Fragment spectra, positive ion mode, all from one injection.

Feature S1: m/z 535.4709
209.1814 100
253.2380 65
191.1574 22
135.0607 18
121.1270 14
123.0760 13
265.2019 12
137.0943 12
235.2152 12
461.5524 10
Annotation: The ion is C34H63O4+. A better scan would help confirm this. Much of the strong signal is not assigned to this ion. Eluted at 836 s.

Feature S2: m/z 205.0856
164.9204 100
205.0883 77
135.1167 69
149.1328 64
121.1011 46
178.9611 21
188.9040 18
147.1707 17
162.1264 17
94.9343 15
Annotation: The ion is C12H13O3+. A better scan would help confirm this. Eluted at 841 s.

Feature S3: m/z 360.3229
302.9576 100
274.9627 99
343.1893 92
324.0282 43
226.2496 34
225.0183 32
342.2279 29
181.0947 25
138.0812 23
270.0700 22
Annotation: Best ion formula, uncertain: C22H43NNaO+. This ion alone may not settle the call. Much of the strong signal is not assigned to this ion. Eluted at 844 s.

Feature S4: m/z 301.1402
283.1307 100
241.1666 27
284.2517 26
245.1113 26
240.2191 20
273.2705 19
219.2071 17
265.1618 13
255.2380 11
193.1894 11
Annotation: Precursor loses H2O to 283.1307. Best ion formula, uncertain: C16H22NaO4+. Much of the strong signal is not assigned to this ion. Eluted at 847 s.

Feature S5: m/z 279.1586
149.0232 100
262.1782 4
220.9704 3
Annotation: Likely formula C16H22O4 ([M+H]+, ion C16H23O4+). Eluted at 850 s.
Candidates for C16H22O4 [M+H]+, with the chance of each: 30% Dibutyl phthalate, CCCCOC(=O)c1ccccc1C(=O)OCCCC; 11% Diisobutyl phthalate, CC(C)COC(=O)c1ccccc1C(=O)OCC(C)C; 7% MEHP, CCCCC(CC)COC(=O)c1ccccc1C(=O)O; 5% Octyl hydrogen phthalate, CCCCCCCCOC(=O)c1ccccc1C(=O)O; 47% other

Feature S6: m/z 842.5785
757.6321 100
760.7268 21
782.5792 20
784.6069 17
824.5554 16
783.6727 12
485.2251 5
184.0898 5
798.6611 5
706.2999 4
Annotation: Best ion formula, uncertain: C50H76N5O6+. This ion alone may not settle the call. Much of the strong signal is not assigned to this ion. Eluted at 860 s.

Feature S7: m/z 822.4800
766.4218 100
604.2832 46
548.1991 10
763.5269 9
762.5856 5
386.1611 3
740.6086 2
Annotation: [M+K]+ of C48H69N3O6; a weak lead is Irganox 3114, CC(C)(C)c1cc(Cn2c(=O)n(Cc3cc(C(C)(C)C)c(O)c(C(C)(C)C)c3)c(=O)n(Cc3cc(C(C)(C)C)c(O)c(C(C)(C)C)c3)c2=O)cc(C(C)(C)C)c1O or something close to it. This ion alone may not settle the call. Eluted at 867 s.

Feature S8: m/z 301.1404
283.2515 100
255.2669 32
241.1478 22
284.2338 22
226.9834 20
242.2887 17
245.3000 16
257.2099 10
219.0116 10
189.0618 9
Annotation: The ion is C16H22NaO4+. This ion alone may not settle the call. Much of the strong signal is not assigned to this ion. Eluted at 881 s.

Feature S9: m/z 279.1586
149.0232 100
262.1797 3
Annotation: Likely formula C16H22O4 ([M+H]+, ion C16H23O4+). A better scan would help confirm this. Eluted at 882 s.
Candidates for C16H22O4 [M+H]+, with the chance of each: 25% Dibutyl phthalate, CCCCOC(=O)c1ccccc1C(=O)OCCCC; 6% Diisobutyl phthalate, CC(C)COC(=O)c1ccccc1C(=O)OCC(C)C; 6% Octyl hydrogen phthalate, CCCCCCCCOC(=O)c1ccccc1C(=O)O; 63% other

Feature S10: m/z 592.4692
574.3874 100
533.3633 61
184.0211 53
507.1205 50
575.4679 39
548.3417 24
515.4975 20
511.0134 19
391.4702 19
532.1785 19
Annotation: The ion is C32H67NO6P+. A better scan would help confirm this. Much of the strong signal is not assigned to this ion. Eluted at 883 s.

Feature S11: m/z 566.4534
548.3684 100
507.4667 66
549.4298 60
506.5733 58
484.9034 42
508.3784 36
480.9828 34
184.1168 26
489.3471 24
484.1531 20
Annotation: The ion is C30H65NO6P+. A better scan would help confirm this. Eluted at 889 s.

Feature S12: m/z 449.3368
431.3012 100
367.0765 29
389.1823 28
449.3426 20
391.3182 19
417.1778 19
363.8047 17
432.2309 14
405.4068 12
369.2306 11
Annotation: Best ion formula, uncertain: C26H45N2O4+. A better scan would help confirm this. Eluted at 901 s.

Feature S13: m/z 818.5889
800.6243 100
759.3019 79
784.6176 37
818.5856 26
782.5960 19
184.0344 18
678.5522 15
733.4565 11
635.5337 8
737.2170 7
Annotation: Best ion formula, uncertain: C44H85NO10P+. A better scan would help confirm this. Much of the strong signal is not assigned to this ion. Eluted at 902 s.

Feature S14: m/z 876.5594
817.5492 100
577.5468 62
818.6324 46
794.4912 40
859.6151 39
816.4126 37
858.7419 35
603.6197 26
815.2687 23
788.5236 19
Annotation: Best ion formula, uncertain: C50H79NNaO10+. This ion alone may not settle the call. Eluted at 906 s.

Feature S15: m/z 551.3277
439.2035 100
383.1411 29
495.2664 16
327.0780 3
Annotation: Precursor loses C4H8 to 495.2664. [M+H]+ of C34H47O4P; best candidate, uncertain: bis(2,4-ditert-butylphenyl) phenyl phosphate, CC(C)(C)c1ccc(OP(=O)(Oc2ccccc2)Oc2ccc(C(C)(C)C)cc2C(C)(C)C)c(C(C)(C)C)c1. Class: Organic phosphoric acids and derivatives. Eluted at 915 s.
Candidates for C34H47O4P [M+H]+, with the chance of each: 55% bis(2,4-ditert-butylphenyl) phenyl phosphate, CC(C)(C)c1ccc(OP(=O)(Oc2ccccc2)Oc2ccc(C(C)(C)C)cc2C(C)(C)C)c(C(C)(C)C)c1; 45% other

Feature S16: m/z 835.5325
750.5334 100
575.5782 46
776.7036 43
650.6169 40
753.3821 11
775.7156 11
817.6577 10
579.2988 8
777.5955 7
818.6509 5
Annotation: Best ion formula, uncertain: C43H80O13P+. This ion alone may not settle the call. Eluted at 923 s.

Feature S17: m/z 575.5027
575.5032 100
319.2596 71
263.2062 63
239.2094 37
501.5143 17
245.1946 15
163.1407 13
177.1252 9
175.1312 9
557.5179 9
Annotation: The ion is C37H67O4+. A better scan would help confirm this. Much of the strong signal is not assigned to this ion. Eluted at 926 s.

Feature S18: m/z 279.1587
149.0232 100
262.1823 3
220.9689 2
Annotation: Likely formula C16H22O4 ([M+H]+, ion C16H23O4+). Eluted at 926 s.
Candidates for C16H22O4 [M+H]+, with the chance of each: 30% Dibutyl phthalate, CCCCOC(=O)c1ccccc1C(=O)OCCCC; 11% Diisobutyl phthalate, CC(C)COC(=O)c1ccccc1C(=O)OCC(C)C; 7% MEHP, CCCCC(CC)COC(=O)c1ccccc1C(=O)O; 5% Octyl hydrogen phthalate, CCCCCCCCOC(=O)c1ccccc1C(=O)O; 47% other

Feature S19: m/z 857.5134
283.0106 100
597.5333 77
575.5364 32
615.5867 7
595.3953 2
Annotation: The ion is C43H79NaO13P+. A better scan would help confirm this. Eluted at 928 s.

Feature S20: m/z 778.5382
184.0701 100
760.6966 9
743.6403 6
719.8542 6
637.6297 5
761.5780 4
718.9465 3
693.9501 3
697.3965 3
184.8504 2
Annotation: Best ion formula, uncertain: C44H77NO8P+. A better scan would help confirm this. Eluted at 934 s.

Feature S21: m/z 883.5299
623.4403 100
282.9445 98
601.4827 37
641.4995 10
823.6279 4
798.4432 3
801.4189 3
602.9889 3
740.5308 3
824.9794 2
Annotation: Probably PI 38:6, C47H79O13P, as [M+H]+. A better scan would help confirm this. Eluted at 942 s.

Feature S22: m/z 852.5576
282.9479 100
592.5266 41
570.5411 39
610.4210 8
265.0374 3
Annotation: Best ion formula, uncertain: C48H79NNaO10+. This ion alone may not settle the call. Much of the strong signal is not assigned to this ion. Eluted at 945 s.

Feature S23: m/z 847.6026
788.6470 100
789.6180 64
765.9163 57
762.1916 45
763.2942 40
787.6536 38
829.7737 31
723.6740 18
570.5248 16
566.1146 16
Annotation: Best ion formula, uncertain: C48H83N2O10+. A better scan would help confirm this. Much of the strong signal is not assigned to this ion. Eluted at 947 s.

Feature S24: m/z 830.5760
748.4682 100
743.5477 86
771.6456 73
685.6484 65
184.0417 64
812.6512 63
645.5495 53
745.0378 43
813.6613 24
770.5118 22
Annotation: Best ion formula, uncertain: C48H80NO10+. This ion alone may not settle the call. Much of the strong signal is not assigned to this ion. Eluted at 951 s.

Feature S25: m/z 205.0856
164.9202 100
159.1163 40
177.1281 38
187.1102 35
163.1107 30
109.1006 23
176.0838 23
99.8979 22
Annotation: Best ion formula, uncertain: C12H13O3+. A better scan would help confirm this. Eluted at 951 s.

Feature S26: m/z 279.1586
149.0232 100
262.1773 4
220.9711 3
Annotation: Likely formula C16H22O4 ([M+H]+, ion C16H23O4+). Class: Benzene and substituted derivatives. Eluted at 953 s.
Candidates for C16H22O4 [M+H]+, with the chance of each: 30% Dibutyl phthalate, CCCCOC(=O)c1ccccc1C(=O)OCCCC; 11% Diisobutyl phthalate, CC(C)COC(=O)c1ccccc1C(=O)OCC(C)C; 7% MEHP, CCCCC(CC)COC(=O)c1ccccc1C(=O)O; 5% Octyl hydrogen phthalate, CCCCCCCCOC(=O)c1ccccc1C(=O)O; 47% other

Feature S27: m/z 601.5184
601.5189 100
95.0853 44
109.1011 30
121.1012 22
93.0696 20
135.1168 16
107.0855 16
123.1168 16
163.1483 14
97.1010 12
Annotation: Peaks explained: 109.1011 C8H13+, 95.0853 C7H11+. Likely formula C39H70O5 ([M+H-H2O]+, ion C39H69O4+). Eluted at 954 s.

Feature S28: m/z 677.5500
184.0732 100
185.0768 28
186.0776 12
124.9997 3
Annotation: Likely inorganic or metal-containing ion. A better scan would help confirm this. Eluted at 960 s.

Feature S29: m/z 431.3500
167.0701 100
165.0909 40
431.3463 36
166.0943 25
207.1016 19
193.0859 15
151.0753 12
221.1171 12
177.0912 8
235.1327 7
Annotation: Best ion formula, uncertain: C28H47O3+. A better scan would help confirm this. Eluted at 960 s.

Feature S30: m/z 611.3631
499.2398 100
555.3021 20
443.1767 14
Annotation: Precursor loses C4H8 to 555.3021. Main product ions: 555.3021 C36H44O3P+, 499.2398 C32H36O3P+, 443.1767 C28H28O3P+. Best ion formula, uncertain: C40H52O3P+. Eluted at 961 s.
Candidates for C40H51O3P [M+H]+, with the chance of each: 10% CC(C)(C)c1ccc(OP(Oc2ccc(-c3ccccc3)cc2)Oc2ccc(C(C)(C)C)cc2C(C)(C)C)c(C(C)(C)C)c1 (in silico); 90% other

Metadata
Sample origin: Homo sapiens
Mass spectrometer: LTQ Velos ETD
Sample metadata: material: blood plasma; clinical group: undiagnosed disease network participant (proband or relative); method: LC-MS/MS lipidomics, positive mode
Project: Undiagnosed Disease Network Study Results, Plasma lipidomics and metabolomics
